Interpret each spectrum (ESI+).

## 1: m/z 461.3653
# strong [over 33%]
149.096 [C10H13O+]	189.127 [C13H17O+]	177.164 [C13H21+]	95.086 [C7H11+]	151.076 [C9H11O2+]	81.070 [C6H9+]	109.101 [C8H13+]	159.117 [C12H15+]	189.164 [C14H21+]	121.101	107.086 [C8H11+]	191.107 [C12H15O2+]	119.086 [C9H11+]	133.101	135.117 [C10H15+]	161.133 [C12H17+]	175.148 [C13H19+]	147.117 [C11H15+]	173.133 [C13H17+]
# medium [8 to 33%]
149.133 [C11H17+]	443.354 [C29H47O3+ (loss of H2O)]	444.278	367.300 [C26H39O+ (loss of C3H10O3)]	201.164 [C15H21+]	93.070 [C7H9+]	145.101 [C11H13+]	290.284	308.294	105.070 [C8H9+]	97.065 [C6H9O+]	226.144	187.148 [C14H19+]	231.175 [C16H23O+]	407.334	69.070 [C5H9+]	175.112 [C12H15O+]
Call: Likely formula C29H48O4 ([M+H]+, ion C29H49O4+). RT = 307 s

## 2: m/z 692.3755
# strong [over 33%]
692.372 [precursor]
# medium [8 to 33%]
279.231	336.178	218.116 [C11H17NNaO2+]	293.210	86.096 [C5H12N+]	95.086 [C7H11+]	297.242 [C18H33O3+]	196.133 [C11H18NO2+]	275.201 [C18H27O2+]	81.070 [C6H9+]	354.188	121.101	109.101 [C8H13+]	325.236	67.055 [C5H7+]	236.125	366.153
# weak [up to 8%]
261.221 [C18H29O+]	123.116 [C9H15+]	254.136	168.138 [C10H18NO+]	135.117 [C10H15+]	141.052 [C5H10NaO3+]	133.101	93.070 [C7H9+]	83.086 [C6H11+]	311.222 [C18H31O4+]	147.117 [C11H15+]	337.181	307.225 [C17H32NaO3+]	119.086 [C9H11+]	159.117 [C12H15+]	161.132 [C12H17+]	579.285	107.085 [C8H11+]
Call: Likely formula C33H55N3O11 ([M+Na]+, ion C33H55N3NaO11+). A better scan would help confirm this. RT = 307 s.
Structure candidates for C33H55N3O11 [M+Na]+, most likely first: 0.10 CC(C)C1OC(=O)C(C(C)C)N(C)C(=O)C(C(C)C)OC(=O)C(C(C)C(=O)O)N(C)C(=O)C(C(C)C)OC(=O)C(C(C)C)N(C)C1=O (in silico); 0.05 CC(C)C1OC(=O)C(C(C)C)N(C)C(=O)C(C(C)C)OC(=O)C(C(C)C)N(C)C(=O)C(C(C)C(=O)O)OC(=O)C(C(C)C)N(C)C1=O (in silico); 0.85 none of these

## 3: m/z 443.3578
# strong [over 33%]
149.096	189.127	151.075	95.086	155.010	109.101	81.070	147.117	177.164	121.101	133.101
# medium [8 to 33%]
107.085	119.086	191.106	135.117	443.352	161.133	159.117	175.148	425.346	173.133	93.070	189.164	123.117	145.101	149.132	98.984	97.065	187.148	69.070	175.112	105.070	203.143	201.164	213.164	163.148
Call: Best ion formula, uncertain: C25H48NO5+. The selected precursor is its M+1 isotope peak. RT = 308 s

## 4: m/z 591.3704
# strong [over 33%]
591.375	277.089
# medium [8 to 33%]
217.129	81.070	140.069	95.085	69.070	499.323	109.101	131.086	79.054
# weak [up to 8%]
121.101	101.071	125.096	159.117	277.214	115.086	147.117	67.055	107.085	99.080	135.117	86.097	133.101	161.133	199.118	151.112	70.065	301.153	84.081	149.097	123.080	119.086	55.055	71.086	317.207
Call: Fragments with one fitting formula: 161.133 C12H17+, 159.117 C12H15+, 151.112 C10H15O+, 149.097 C10H13O+, 147.117 C11H15+, 135.117 C10H15+, 131.086 C10H11+, 119.086 C9H11+, 115.086 C5H11N2O+, 109.101 C8H13+, 107.085 C8H11+, 101.071 C4H9N2O+, 95.085 C7H11+, 86.097 C5H12N+, 84.081 C5H10N+, 81.070 C6H9+, 79.054 C6H7+, 71.086 C5H11+, 70.065 C4H8N+, 69.070 C5H9+, 67.055 C5H7+, 55.055 C4H7+. Formula: undetermined. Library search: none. RT = 308 s

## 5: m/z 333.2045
# strong [over 33%]
333.204 [precursor]	123.044 [C7H7O2+]
# medium [8 to 33%]
91.054 [C7H7+]	95.086 [C7H11+]	81.070 [C6H9+]
# weak [up to 8%]
109.101 [C8H13+]	240.268	69.070 [C5H9+]	67.055 [C5H7+]	83.086 [C6H11+]	264.240	121.101	246.230	279.231	123.117 [C9H15+]	97.101 [C7H13+]	58.066	57.070 [C4H9+]	107.086 [C8H11+]	282.241	133.101	105.070 [C8H9+]	135.117 [C10H15+]	110.104	93.070 [C7H9+]	55.055 [C4H7+]	147.117 [C11H15+]	149.060 [C9H9O2+]	71.086 [C5H11+]	98.105	149.133 [C11H17+]	82.073	134.105	277.144	96.089	119.086 [C9H11+]
Call: Best ion formula, uncertain: C18H30NaO4+. RT = 308 s

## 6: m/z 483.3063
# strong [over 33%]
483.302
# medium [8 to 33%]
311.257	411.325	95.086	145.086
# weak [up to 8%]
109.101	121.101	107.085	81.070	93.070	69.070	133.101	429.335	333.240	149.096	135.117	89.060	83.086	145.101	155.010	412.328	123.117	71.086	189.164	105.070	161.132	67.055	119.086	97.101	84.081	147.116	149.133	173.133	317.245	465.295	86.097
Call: Mass differences fit H2O to 465.295. Fragments with one fitting formula: 173.133 C13H17+, 161.132 C12H17+, 149.133 C11H17+, 147.116 C11H15+, 145.101 C11H13+, 135.117 C10H15+, 123.117 C9H15+, 119.086 C9H11+, 109.101 C8H13+, 107.085 C8H11+, 105.070 C8H9+, 97.101 C7H13+, 95.086 C7H11+, 93.070 C7H9+, 89.060 C4H9O2+, 86.097 C5H12N+, 84.081 C5H10N+, 83.086 C6H11+, 81.070 C6H9+, 71.086 C5H11+, 69.070 C5H9+, 67.055 C5H7+. Often a marker: 89.060 (polyethylene glycol unit), 86.097 (leucine or isoleucine immonium), 84.081 (lysine or pipecolate immonium); isomers are possible. Formula: undetermined. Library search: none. RT = 310 s

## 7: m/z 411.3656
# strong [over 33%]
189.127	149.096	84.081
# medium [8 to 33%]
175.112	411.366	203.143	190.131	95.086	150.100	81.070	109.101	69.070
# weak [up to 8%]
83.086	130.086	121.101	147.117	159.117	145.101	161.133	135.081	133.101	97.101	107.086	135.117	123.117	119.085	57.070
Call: Fragments with one fitting formula: 159.117 C12H15+, 149.096 C10H13O+, 147.117 C11H15+, 145.101 C11H13+, 130.086 C6H12NO2+, 109.101 C8H13+, 95.086 C7H11+, 84.081 C5H10N+, 83.086 C6H11+, 81.070 C6H9+, 69.070 C5H9+. Often a marker: 84.081 (lysine or pipecolate immonium); isomers are possible. Formula: undetermined. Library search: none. RT = 310 s

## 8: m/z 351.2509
# strong [over 33%]
351.251 [precursor]
# medium [8 to 33%]
123.044 [C7H7O2+]
# weak [up to 8%]
333.242 [C21H33O3+ (loss of H2O)]	334.245	95.086 [C7H11+]	81.070 [C6H9+]	124.048	305.247 [C20H33O2+ (loss of CH2O2)]	163.075 [C10H11O2+]	111.044 [C6H7O2+]	69.070 [C5H9+]
Call: Best ion formula, uncertain: C21H35O4+. A better scan would help confirm this. RT = 310 s

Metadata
Species: Mus musculus
MS platform: Q Exactive
Preparation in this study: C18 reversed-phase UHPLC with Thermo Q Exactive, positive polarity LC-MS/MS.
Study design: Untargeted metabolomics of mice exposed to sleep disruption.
Strain: C57BL/6N
Method: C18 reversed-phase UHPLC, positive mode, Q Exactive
Treatment: sleep disruption (group not specified)
Study: ONR MouseStudy
Keywords: Sleep disruption
